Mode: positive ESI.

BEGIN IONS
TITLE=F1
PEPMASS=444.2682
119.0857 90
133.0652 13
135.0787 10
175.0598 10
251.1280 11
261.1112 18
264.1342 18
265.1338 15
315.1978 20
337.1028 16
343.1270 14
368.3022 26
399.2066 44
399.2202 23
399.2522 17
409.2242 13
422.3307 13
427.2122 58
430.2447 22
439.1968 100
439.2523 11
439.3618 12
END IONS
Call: Low-mass fragments fit 119.0857 C9H11+. Retention time: 1.0 min.

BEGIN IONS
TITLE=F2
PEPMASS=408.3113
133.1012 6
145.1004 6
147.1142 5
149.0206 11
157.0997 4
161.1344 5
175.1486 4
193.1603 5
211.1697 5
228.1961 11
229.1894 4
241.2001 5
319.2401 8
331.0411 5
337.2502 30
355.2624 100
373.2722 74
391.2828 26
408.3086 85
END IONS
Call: Likely 12-Ketolithocholic acid, CC(CCC(=O)O)C1CCC2C3CCC4CC(O)CCC4(C)C3CC(=O)C12C or a close isomer (C24H38O4, [M+NH4]+). Retention time: 0.6 min.
Fragment ions: 408.3086 C24H42NO4+ (precursor); 391.2828 C24H39O4+ (loss of NH3); 373.2722 C24H37O3+ (loss of H2O + NH3); 355.2624 C24H35O2+ (loss of 2 H2O + NH3); 319.2401 C24H31+ (loss of H11NO4); 228.1961 C13H26NO2+; 211.1697 C13H23O2+; 175.1486 C13H19+; 145.1004 C11H13+; 133.1012 C10H13+
Candidates for C24H38O4 [M+NH4]+, with the chance of each: 12-Ketolithocholic acid, CC(CCC(=O)O)C1CCC2C3CCC4CC(O)CCC4(C)C3CC(=O)C12C, p=0.41; 3a,7k-chenodeoxy-cholic-acid, CC(CCC(=O)O)C1CCC2C3C(=O)CC4CC(O)CCC4(C)C3CCC12C, p=0.12; 7beta-Hydroxy-12-oxo-5beta-cholan-24-oic Acid, CC(CCC(=O)O)C1CCC2C3C(O)CC4CCCCC4(C)C3CC(=O)C12C, p=0.11; 3beta-Hydroxy-11-oxo-5beta-cholan-24-oic Acid, CC(CCC(=O)O)C1CCC2C3CCC4CC(O)CCC4(C)C3C(=O)CC12C, p=0.07; CC(CC(O)C(=O)O)C1CCC2C3CCC4CCCCC4(C)C3CC(=O)C12C, p=0.05; not listed, p=0.24

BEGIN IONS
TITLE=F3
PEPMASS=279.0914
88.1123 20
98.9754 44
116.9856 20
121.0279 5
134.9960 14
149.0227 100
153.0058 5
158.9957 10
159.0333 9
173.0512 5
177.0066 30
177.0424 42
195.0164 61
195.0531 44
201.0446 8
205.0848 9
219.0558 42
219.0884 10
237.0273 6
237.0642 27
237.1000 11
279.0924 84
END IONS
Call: Reads as calcium adduct ion (CaC10H23O4S+). Retention time: 12.9 min.

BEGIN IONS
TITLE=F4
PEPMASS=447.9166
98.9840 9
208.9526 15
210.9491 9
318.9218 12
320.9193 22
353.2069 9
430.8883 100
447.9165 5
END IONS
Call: Reads as inorganic or metal-containing ion. Retention time: 0.9 min.

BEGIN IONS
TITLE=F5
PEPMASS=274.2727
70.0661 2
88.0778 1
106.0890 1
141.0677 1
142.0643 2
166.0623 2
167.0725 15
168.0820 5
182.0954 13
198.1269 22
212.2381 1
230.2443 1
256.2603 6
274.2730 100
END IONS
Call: Tentative composition C16H36NO2+. Retention time: 1.1 min.

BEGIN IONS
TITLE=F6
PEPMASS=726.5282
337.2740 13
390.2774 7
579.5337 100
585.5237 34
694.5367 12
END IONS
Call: Ranked ion formulas (unconfirmed): C44H72NO7+ (96% of fragment height). Retention time: 6.9 min.

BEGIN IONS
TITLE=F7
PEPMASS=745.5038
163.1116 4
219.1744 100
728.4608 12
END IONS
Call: Ranked ion formulas (unconfirmed): C47H69O7+ (100% of fragment height). Retention time: 4.3 min.

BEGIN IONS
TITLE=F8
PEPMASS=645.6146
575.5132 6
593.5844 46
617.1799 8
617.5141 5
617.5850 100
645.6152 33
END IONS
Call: Reads as inorganic or metal-containing ion. Retention time: 11.3 min.

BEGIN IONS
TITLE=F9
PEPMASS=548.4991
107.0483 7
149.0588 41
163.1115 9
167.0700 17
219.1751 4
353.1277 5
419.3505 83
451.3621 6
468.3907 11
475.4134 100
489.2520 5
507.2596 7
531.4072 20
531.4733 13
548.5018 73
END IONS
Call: Likely Irganox 1076, CCCCCCCCCCCCCCCCCCOC(=O)CCc1cc(C(C)(C)C)c(O)c(C(C)(C)C)c1 or a close isomer (C35H62O3, [M+NH4]+). Class: Fatty Acyls. Retention time: 13.3 min.
Fragment ions: 548.5018 C35H66NO3+ (precursor); 475.4134 C31H55O3+ (loss of C4H11N); 419.3505 C27H47O3+; 219.1751 C15H23O+; 167.0700 C9H11O3+; 163.1115 C11H15O+; 149.0588 C9H9O2+; 107.0483 C7H7O+
Candidates for C35H62O3 [M+NH4]+, with the chance of each: Irganox 1076, CCCCCCCCCCCCCCCCCCOC(=O)CCc1cc(C(C)(C)C)c(O)c(C(C)(C)C)c1, p=0.76; octadecyl 3-(2,3-ditert-butyl-4-hydroxyphenyl)propanoate, CCCCCCCCCCCCCCCCCCOC(=O)CCc1ccc(O)c(C(C)(C)C)c1C(C)(C)C, p=0.03; not listed, p=0.21

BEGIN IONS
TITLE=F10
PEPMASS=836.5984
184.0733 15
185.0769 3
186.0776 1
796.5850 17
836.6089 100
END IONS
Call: A weak lead: PC 40:6, C48H84NO8P, [M+H]+. The selected precursor is its M+2 isotope peak. Retention time: 6.7 min.

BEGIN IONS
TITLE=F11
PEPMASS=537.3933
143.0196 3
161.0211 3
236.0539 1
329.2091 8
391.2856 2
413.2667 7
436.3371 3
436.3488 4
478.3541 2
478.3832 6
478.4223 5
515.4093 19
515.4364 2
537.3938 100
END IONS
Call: Composition C35H53O4+; not identified further. A better scan would help confirm this. Retention time: 7.4 min.

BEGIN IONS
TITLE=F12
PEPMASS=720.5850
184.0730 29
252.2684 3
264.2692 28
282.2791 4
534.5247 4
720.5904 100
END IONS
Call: Probably PC O-32:0, C40H82NO7P, as [M+H]+. A better scan would help confirm this. Retention time: 7.2 min.
Fragment ions: 720.5904 C40H83NO7P+ (precursor); 534.5247 C35H68NO2+; 282.2791 C18H36NO+; 264.2692 C18H34N+; 252.2684 C17H34N+; 184.0730 C5H15NO4P+

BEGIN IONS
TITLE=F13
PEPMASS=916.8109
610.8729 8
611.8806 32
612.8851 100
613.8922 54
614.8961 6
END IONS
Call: Tentative composition C58H108NO6+. The selected precursor is its M+2 isotope peak. Retention time: 10.5 min.

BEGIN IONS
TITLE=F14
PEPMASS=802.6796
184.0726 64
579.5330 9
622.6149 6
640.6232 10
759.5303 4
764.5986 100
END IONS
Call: Tentative composition C45H93N3O6P+. This ion alone may not settle the call. Retention time: 7.8 min.

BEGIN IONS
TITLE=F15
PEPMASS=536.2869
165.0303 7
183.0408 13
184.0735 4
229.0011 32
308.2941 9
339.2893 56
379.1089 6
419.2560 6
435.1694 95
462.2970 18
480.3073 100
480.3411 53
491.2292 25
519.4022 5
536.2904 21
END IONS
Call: Losses from the precursor: C2H7N to 491.2292. Ranked ion formulas (unconfirmed): C25H48NO7P2+ (82% of fragment height). Retention time: 1.9 min.

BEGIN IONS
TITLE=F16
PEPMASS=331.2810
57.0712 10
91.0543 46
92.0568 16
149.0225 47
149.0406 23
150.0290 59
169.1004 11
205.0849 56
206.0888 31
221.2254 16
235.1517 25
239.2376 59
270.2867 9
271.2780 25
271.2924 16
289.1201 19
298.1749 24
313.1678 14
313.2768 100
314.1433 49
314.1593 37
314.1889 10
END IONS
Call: Low-mass fragments fit 91.0543 C7H7+. Retention time: 2.7 min.

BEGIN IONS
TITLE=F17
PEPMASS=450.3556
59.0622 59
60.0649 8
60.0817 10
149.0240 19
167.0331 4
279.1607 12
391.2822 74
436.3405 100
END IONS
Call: Losses from the precursor: C3H9N to 391.2822. Low-mass fragments fit 60.0817 C3H10N+. Retention time: 3.6 min.

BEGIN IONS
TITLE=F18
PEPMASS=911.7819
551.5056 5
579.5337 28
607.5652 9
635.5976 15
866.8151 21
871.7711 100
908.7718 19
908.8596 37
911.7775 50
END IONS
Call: Tentative composition C57H108KO5+. This ion alone may not settle the call. Some main peaks are unassigned, so the spectrum may be mixed. Retention time: 11.4 min.

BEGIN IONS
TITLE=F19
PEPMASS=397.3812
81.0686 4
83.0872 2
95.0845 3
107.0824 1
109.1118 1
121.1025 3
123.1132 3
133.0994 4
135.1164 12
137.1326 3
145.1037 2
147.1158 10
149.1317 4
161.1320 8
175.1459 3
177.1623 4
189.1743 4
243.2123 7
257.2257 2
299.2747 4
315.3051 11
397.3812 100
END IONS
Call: Tentative composition C29H49+. Retention time: 10.9 min.
Fragment ions: 397.3812 C29H49+ (precursor); 315.3051 C23H39+ (loss of C6H10); 299.2747 C22H35+ (loss of C7H14); 257.2257 C19H29+; 161.1320 C12H17+; 149.1317 C11H17+; 147.1158 C11H15+; 137.1326 C10H17+; 135.1164 C10H15+; 95.0845 C7H11+

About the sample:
Organism or sample type: Mus musculus
Material: plasma
Time: 10 months
Treatment: maternal control diet, no BPA
Title: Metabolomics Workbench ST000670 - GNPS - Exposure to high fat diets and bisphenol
